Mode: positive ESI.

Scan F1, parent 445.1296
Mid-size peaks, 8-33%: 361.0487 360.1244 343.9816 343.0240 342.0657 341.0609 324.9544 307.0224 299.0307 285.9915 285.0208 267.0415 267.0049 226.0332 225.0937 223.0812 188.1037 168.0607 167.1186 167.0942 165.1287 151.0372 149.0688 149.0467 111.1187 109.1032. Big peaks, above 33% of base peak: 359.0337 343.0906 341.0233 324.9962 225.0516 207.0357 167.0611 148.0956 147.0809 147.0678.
Fragments with one fitting formula: 167.1186 C9H15N2O+, 148.0956 C6H14NO3+. RT 9.2 min.

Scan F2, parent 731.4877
Small peaks, below 8%: 729.6103 729.4973 728.4798 669.4921 591.5266 590.5458 563.2896 560.5457 538.5056 321.2434 [C20H33O3+] 311.2787 287.2704 266.2470 265.2420 259.2581 240.2608 149.1387 123.1198 120.9689 [C2H2O4P+] 109.1074. Mid-size peaks, 8-33%: 731.4955 728.5223 589.5090 537.4851. Big peaks, above 33% of base peak: 195.0061.
Best ion formula, uncertain: C37H73NaO10P+. RT 9.3 min.

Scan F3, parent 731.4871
Small peaks, below 8%: 728.4877 727.4899 717.4537 671.4623 [C35H69NaO8P+ loss of C2H4O2] 591.5341 [C36H72NaO4+] 590.5755 589.4674 557.4241 [C35H57O5+] 547.4397 538.4960 538.4432 449.1903 [C18H35NaO9P+] 265.2575 220.2184 196.0115 184.0675 171.1111 151.1472 [C11H19+] 109.1009 [C8H13+] 95.0895. Mid-size peaks, 8-33%: 731.4775 [C37H73NaO10P+ precursor] 729.4595 590.5255 589.5347 [C35H73O6+] 537.4972 123.1201 120.9662. Big peaks, above 33% of base peak: 195.0023 [C3H9NaO6P+].
Best ion formula, uncertain: C37H73NaO10P+. Estimated probability 0.57. RT 9.3 min.

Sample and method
Instrument: maXis
Method: reverse phase C18, ESI positive, maXis Q-TOF
Run type: blank
Study: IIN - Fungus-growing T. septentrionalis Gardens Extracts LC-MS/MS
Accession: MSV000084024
